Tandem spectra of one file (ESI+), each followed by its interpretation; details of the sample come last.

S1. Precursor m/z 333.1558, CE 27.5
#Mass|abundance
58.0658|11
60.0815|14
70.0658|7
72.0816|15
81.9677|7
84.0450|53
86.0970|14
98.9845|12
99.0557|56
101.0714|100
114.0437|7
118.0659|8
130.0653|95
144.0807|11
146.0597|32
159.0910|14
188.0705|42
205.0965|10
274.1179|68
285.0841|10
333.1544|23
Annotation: Ion C16H21N4O4+, likely [M+H]+ of C16H20N4O4; structure open. Likely class: Carboxylic acids and derivatives.
Ranked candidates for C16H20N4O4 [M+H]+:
  CC(NC(=O)CN)C(=O)NC(Cc1c[nH]c2ccccc12)C(=O)O: 24%
  Glutaminyl-tryptophan, NC(=O)CCC(N)C(=O)NC(Cc1c[nH]c2ccccc12)C(=O)O: 20%
  NC(=O)C(N)CCC(=O)NC(Cc1c[nH]c2ccccc12)C(=O)O: 12%
  CC(N)C(=O)NCC(=O)NC(Cc1c[nH]c2ccccc12)C(=O)O: 10%
  other: 34%
Annotated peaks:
  58.0658 = C3H8N+
  60.0815 = C3H10N+
  70.0658 = C4H8N+
  72.0816 = C4H10N+
  84.0450 = C4H6NO+
  86.0970 = C5H12N+
  99.0557 = C4H7N2O+
  101.0714 = C4H9N2O+
  118.0659 = C8H8N+
  130.0653 = C9H8N+
  144.0807 = C10H10N+
  146.0597 = C9H8NO+
  188.0705 = C11H10NO2+
  333.1544 = precursor

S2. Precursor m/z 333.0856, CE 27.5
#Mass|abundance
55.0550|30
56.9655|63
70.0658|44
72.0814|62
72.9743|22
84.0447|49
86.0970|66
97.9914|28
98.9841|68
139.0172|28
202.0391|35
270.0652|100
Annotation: By mass alone: 86.0970 C5H12N+, 84.0447 C4H6NO+, 72.0814 C4H10N+, 70.0658 C4H8N+.

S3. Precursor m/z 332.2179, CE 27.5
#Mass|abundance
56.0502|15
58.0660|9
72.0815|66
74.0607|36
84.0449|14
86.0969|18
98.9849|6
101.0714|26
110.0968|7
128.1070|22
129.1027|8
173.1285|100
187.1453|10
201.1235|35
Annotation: Ion C15H30N3O5+, likely [M+H]+ of C15H29N3O5; structure open.
Ranked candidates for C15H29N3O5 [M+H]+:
  Thr-Val-Leu, CC(C)CC(NC(=O)C(NC(=O)C(N)C(C)O)C(C)C)C(=O)O: 20%
  Thr-Val-Ile, CCC(C)C(NC(=O)C(NC(=O)C(N)C(C)O)C(C)C)C(=O)O: 14%
  other: 66%
Annotated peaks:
  56.0502 = C3H6N+
  58.0660 = C3H8N+
  72.0815 = C4H10N+
  74.0607 = C3H8NO+
  84.0449 = C4H6NO+
  86.0969 = C5H12N+
  101.0714 = C4H9N2O+
  110.0968 = C7H12N+
  128.1070 = C7H14NO+
  129.1027 = C6H13N2O+
  173.1285 = C8H17N2O2+
  187.1453 = C9H19N2O2+
  201.1235 = C9H17N2O3+

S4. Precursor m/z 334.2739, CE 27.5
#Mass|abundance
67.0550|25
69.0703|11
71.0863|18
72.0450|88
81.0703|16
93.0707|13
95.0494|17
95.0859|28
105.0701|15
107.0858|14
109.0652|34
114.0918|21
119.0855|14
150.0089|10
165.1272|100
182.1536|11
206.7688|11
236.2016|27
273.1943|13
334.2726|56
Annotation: By mass alone: 119.0855 C9H11+, 114.0918 C6H12NO+, 109.0652 C7H9O+, 107.0858 C8H11+, 105.0701 C8H9+, 95.0859 C7H11+, 95.0494 C6H7O+, 81.0703 C6H9+, 72.0450 C3H6NO+, 69.0703 C5H9+.

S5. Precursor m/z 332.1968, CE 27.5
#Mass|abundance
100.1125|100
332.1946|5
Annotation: Ion C18H26N3O3+, likely [M+H]+ of C18H25N3O3; structure open.
Annotated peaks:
  100.1125 = C6H14N+
  332.1946 = precursor

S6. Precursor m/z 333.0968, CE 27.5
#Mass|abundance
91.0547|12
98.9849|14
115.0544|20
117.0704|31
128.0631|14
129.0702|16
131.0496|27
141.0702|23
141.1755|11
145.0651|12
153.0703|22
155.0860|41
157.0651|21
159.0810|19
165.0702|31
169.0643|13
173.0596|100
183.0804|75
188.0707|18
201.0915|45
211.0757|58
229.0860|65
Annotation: Losses from the precursor: C6H8O6 to 157.0651. By mass alone: 155.0860 C12H11+, 141.0702 C11H9+, 129.0702 C10H9+, 117.0704 C9H9+, 115.0544 C9H7+, 91.0547 C7H7+.

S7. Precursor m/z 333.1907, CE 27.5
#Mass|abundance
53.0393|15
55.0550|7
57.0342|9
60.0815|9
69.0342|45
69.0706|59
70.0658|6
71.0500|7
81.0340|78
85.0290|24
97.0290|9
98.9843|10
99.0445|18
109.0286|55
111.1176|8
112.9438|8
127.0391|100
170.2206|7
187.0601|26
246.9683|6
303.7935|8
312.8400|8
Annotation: Ion C16H29O7+, likely [M+H]+ of C16H28O7; structure open.
Annotated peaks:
  53.0393 = C4H5+
  55.0550 = C4H7+
  57.0342 = C3H5O+
  69.0342 = C4H5O+
  69.0706 = C5H9+
  71.0500 = C4H7O+
  81.0340 = C5H5O+
  85.0290 = C4H5O2+
  97.0290 = C5H5O2+
  99.0445 = C5H7O2+
  109.0286 = C6H5O2+
  111.1176 = C8H15+
  127.0391 = C6H7O3+
  187.0601 = C8H11O5+

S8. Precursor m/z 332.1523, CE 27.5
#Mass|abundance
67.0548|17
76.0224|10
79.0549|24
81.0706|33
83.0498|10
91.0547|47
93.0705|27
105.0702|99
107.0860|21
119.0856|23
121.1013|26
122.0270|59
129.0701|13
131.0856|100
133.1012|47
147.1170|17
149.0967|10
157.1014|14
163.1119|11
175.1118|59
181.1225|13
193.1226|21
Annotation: Ion C15H26NO5S+, likely [M+H]+ of C15H25NO5S; structure open.
Annotated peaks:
  67.0548 = C5H7+
  76.0224 = C2H6NS+
  79.0549 = C6H7+
  81.0706 = C6H9+
  83.0498 = C5H7O+
  91.0547 = C7H7+
  93.0705 = C7H9+
  105.0702 = C8H9+
  107.0860 = C8H11+
  119.0856 = C9H11+
  121.1013 = C9H13+
  122.0270 = C3H8NO2S+
  129.0701 = C10H9+
  131.0856 = C10H11+
  133.1012 = C10H13+
  147.1170 = C11H15+
  149.0967 = C10H13O+
  157.1014 = C12H13+
  163.1119 = C11H15O+
  175.1118 = C12H15O+
  181.1225 = C11H17O2+
  193.1226 = C12H17O2+

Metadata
Study organism: Physcomitrium patens
Acquired on: Q Exactive
Dataset: Reference metabolome of Physcomitrium patens, several tissues, redundant spectra removed
